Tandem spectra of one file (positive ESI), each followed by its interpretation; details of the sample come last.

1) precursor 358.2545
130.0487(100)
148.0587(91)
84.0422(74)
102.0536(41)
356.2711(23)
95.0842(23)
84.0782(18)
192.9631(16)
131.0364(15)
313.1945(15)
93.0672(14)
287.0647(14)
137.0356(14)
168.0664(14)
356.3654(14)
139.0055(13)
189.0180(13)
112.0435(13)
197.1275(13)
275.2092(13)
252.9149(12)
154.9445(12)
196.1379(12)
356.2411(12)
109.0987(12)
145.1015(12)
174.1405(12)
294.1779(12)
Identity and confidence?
Small ions: 145.1015 C11H13+, 130.0487 C5H8NO3+. No formula scored well. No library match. tR 388 s.

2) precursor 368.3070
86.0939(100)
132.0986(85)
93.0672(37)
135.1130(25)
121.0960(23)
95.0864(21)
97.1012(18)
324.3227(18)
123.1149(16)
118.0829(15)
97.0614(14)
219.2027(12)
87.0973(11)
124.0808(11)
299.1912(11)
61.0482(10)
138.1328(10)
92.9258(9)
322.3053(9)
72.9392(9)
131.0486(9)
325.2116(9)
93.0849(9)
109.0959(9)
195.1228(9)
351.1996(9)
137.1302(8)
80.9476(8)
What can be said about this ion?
Small ions: 121.0960 C4H13N2O2+, 97.1012 C7H13+. No formula scored well. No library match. tR 473 s.

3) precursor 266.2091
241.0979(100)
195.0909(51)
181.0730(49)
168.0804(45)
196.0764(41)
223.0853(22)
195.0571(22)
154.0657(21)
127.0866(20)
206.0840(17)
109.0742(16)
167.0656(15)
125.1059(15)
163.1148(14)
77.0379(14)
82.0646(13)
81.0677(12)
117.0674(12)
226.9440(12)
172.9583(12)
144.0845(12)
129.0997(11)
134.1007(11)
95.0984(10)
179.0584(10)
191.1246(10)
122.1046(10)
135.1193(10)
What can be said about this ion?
Small ions: 82.0646 C5H8N+, 77.0379 C6H5+. No formula scored well. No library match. tR 304 s.

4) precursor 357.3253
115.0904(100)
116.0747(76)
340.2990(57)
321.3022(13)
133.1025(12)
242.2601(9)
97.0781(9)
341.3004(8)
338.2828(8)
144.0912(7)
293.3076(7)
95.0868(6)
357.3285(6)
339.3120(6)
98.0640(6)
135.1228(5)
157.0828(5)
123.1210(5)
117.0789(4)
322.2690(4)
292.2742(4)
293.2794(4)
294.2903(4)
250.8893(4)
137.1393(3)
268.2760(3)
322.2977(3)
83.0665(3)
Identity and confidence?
Precursor loses NH3 to 340.2990, 2 H2O to 321.3022. No formula scored well. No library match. tR 355 s.

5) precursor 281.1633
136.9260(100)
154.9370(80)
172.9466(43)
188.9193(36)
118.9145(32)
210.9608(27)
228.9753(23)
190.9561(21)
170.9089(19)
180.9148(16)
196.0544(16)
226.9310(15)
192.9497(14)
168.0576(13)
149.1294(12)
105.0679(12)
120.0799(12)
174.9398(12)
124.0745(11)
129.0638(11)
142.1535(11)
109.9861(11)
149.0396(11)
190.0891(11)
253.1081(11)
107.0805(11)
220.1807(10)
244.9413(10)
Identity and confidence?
Small ions: 120.0799 C8H10N+, 107.0805 C3H11N2O2+. No formula scored well. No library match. tR 375 s.

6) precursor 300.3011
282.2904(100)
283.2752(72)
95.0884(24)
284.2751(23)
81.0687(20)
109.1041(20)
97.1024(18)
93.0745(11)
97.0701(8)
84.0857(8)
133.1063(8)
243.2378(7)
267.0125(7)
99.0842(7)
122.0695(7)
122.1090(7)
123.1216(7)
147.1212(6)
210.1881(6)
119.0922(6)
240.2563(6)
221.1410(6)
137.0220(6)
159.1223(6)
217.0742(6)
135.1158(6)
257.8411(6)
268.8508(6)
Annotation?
Ion C17H38N3O+, likely [M+H]+ of C17H37N3O; structure open. tR 448 s.
Ranked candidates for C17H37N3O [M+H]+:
N-(1,3-diaminopropan-2-yl)tetradecanamide, CCCCCCCCCCCCCC(=O)NC(CN)CN, p=0.19
other, p=0.81
Fragment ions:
81.0687 C6H9+
135.1158 C10H15+ (loss of C7H23N3O)
282.2904 C17H36N3+ (loss of H2O)
283.2752 C17H35N2O+ (loss of NH3)

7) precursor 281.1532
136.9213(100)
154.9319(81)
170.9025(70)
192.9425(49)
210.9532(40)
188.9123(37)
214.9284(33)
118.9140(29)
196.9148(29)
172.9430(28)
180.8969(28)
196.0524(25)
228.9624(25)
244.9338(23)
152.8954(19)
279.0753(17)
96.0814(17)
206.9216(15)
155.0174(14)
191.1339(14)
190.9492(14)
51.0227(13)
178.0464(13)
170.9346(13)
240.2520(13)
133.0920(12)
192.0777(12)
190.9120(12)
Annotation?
Small ions: 96.0814 C6H10N+, 51.0227 C4H3+. No formula scored well. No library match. tR 374 s.

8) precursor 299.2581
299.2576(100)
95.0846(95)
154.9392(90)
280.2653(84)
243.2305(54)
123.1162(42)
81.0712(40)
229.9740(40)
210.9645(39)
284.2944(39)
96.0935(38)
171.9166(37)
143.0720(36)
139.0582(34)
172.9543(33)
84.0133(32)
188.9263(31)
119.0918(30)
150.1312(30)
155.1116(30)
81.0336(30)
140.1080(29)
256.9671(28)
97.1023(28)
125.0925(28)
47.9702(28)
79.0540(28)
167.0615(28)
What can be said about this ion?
The ion is C18H35O3+. Some main peaks are unassigned, so the spectrum may be mixed. tR 361 s.

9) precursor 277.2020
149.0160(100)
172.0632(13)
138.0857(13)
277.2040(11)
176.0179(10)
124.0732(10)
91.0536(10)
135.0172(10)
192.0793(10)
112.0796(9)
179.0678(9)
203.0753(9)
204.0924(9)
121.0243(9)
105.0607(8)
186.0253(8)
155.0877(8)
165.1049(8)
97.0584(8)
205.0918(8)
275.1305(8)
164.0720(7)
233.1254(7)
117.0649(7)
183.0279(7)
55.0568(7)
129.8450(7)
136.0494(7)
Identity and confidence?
No formula scored well. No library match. tR 468 s.

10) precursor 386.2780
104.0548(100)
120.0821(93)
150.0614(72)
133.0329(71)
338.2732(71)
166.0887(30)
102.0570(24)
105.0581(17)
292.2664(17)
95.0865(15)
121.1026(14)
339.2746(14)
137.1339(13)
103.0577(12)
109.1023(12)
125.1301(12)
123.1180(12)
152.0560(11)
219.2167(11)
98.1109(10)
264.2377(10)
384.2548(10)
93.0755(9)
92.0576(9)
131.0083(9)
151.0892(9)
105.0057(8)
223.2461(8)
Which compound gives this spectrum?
Precursor loses CH4S to 338.2732. No formula scored well. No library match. tR 452 s.

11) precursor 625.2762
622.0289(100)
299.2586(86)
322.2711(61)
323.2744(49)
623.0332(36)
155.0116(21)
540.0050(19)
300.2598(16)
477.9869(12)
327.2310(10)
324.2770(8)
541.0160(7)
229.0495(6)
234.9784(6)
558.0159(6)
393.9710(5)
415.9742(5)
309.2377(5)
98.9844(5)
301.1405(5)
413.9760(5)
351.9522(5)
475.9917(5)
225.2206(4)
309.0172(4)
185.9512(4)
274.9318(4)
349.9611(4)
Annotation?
Ion C24H51O14P2+, likely [M+H]+ of C24H50O14P2; structure open. Some main peaks are unassigned, so the spectrum may be mixed. tR 447 s.

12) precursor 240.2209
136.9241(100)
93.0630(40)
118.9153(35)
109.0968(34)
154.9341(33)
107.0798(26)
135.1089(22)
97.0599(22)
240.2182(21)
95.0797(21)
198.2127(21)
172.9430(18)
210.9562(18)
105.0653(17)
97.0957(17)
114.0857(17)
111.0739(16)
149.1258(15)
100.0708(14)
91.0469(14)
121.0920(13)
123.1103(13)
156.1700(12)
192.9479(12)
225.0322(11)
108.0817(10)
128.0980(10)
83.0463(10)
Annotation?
No formula scored well. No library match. tR 315 s.

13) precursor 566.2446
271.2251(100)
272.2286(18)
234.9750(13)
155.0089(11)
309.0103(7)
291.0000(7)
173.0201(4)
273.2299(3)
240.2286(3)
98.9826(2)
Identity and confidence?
No formula scored well. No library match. tR 316 s.

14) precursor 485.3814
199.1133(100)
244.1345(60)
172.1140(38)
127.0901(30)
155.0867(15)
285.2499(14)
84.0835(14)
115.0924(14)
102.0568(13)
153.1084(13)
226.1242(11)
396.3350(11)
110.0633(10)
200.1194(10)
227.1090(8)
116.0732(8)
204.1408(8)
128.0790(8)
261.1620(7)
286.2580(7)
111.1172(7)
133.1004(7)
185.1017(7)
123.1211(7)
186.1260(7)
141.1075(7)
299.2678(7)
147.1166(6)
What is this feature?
Small ions: 147.1166 C11H15+, 133.1004 C10H13+, 111.1172 C8H15+. No formula scored well. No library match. tR 350 s.

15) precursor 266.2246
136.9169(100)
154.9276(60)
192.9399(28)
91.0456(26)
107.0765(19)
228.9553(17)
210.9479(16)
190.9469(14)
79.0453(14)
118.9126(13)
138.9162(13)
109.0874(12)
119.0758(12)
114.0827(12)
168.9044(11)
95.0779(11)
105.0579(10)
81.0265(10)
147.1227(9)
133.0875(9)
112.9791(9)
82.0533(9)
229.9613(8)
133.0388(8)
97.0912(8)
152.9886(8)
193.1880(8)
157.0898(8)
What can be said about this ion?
No formula scored well. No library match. tR 341 s.

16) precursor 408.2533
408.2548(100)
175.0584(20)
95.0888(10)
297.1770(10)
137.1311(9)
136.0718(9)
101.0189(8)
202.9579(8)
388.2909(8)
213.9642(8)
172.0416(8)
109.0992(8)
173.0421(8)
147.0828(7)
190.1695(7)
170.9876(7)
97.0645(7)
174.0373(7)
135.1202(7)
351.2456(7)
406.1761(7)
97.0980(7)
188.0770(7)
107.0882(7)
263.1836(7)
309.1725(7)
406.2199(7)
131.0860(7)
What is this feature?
Tentative composition C21H39NNaO3S+. This ion alone may not settle the call. tR 453 s.

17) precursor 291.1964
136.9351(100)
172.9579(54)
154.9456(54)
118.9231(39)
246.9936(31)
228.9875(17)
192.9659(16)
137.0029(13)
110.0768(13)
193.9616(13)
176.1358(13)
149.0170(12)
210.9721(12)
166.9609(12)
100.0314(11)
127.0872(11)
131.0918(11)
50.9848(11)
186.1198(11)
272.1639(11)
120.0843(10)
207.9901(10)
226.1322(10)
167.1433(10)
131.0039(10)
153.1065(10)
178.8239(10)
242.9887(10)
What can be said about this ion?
Small ions: 167.1433 C11H19O+, 127.0872 C6H11N2O+. No formula scored well. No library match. tR 350 s.

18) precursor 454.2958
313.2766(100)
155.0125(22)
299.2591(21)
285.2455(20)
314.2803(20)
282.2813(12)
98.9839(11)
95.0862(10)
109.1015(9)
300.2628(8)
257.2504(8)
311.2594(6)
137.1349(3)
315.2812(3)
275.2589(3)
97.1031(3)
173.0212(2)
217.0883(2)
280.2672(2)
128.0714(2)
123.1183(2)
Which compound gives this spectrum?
Tentative composition C21H45NO7P+. A better scan would help confirm this. tR 379 s.

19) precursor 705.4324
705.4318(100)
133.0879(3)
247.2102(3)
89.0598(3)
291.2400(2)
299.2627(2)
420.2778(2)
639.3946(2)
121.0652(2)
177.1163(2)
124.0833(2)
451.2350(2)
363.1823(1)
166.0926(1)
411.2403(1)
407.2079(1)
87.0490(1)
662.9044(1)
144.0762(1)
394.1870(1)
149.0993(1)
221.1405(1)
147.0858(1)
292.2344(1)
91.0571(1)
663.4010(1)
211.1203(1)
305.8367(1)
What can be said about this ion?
Small ions: 144.0762 C5H10N3O2+, 121.0652 C8H9O+, 89.0598 C4H9O2+. Often a marker: 89.0598 (polyethylene glycol unit); isomers are possible. No formula scored well. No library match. tR 419 s.

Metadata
Organisms in the study include: Staphylococcus aureus, Staphylococcus haemolyticus, Acinetobacter pittii, Pantoea conspicua
Acquired on: maXis
Study design: Bacterial isolates from the International Space Station were extracted with 50% methanol and profiled by C18 LC-MS/MS in positive mode. The study pairs metabolomic data with metagenomes of each isolate. Runs include isolate samples, solvent and resuspension buffer blanks.
Extract: 50% methanol
Method: C18 reversed phase, positive mode, maXis Impact
Material: bacterial isolate extract
Study: Metabolome vs Metagenome Project
Accession: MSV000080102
